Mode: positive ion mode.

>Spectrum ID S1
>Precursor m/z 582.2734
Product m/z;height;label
215.140;40;
279.116;83;
453.128;59;
509.183;320;
565.248;999;C29H43O7P2+
Call: Tentative composition C29H46NO7P2+. (p = 0.59). RT = 3.5 min

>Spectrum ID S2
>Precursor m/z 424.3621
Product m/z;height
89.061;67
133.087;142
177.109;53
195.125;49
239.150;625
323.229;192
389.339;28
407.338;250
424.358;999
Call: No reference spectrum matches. No confident formula. Precursor loses NH3 to 407.338. Low-mass fragments fit 133.087 C6H13O3+, 89.061 C4H9O2+. RT = 3.5 min

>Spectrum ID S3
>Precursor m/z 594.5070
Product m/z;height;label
265.210;63;
391.353;84;
405.374;134;C27H49O2+
435.349;68;C27H47O4+
523.455;167;C36H59O2+
541.465;239;C36H61O3+
553.251;84;
559.473;999;C36H63O4+
577.484;917;C36H65O5+
594.510;320;C36H68NO5+ (precursor)
Call: Likely formula C36H64O5 ([M+NH4]+, ion C36H68NO5+). (p = 0.85). RT = 3.4 min

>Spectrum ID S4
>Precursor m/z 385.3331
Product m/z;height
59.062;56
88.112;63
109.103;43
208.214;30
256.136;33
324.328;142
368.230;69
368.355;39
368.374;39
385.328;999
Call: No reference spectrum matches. No confident formula. Low-mass fragments fit 88.112 C5H14N+. RT = 3.5 min

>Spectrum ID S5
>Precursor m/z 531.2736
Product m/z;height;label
117.071;28;C9H9+
119.086;331;C9H11+
133.065;88;C9H9O+
235.150;59;
243.109;18;
263.118;28;
397.189;32;
397.213;64;
411.175;58;
531.273;999;C33H39O6+ (precursor)
Call: Tentative composition C33H39O6+. Another ion of the same compound would help confirm this. (p = 0.70). RT = 3.5 min

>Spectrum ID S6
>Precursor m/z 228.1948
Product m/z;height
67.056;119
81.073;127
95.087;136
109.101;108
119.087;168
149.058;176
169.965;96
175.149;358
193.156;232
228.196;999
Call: Tentative composition C13H26NO2+. This scan alone may not settle the call. RT = 3.5 min

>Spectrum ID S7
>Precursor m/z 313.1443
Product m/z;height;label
91.056;635;
149.023;999;C8H5O3+
205.084;326;
239.070;66;C15H11O3+
253.163;73;
Call: Likely Benzyl butyl phthalate, CCCCOC(=O)c1ccccc1C(=O)OCc1ccccc1 or a close isomer (C19H20O4, [M+H]+). This scan alone may not settle the call. (p = 0.78). RT = 3.5 min.
Chance of each structure for C19H20O4 [M+H]+: Benzyl butyl phthalate, CCCCOC(=O)c1ccccc1C(=O)OCc1ccccc1 78%; other 22%

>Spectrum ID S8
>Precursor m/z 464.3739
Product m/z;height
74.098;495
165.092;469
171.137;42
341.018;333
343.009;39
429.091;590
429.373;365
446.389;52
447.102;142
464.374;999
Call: Tentative composition C28H50NO4+. This scan alone may not settle the call. Some main peaks are unassigned, so the spectrum may be mixed. RT = 3.5 min

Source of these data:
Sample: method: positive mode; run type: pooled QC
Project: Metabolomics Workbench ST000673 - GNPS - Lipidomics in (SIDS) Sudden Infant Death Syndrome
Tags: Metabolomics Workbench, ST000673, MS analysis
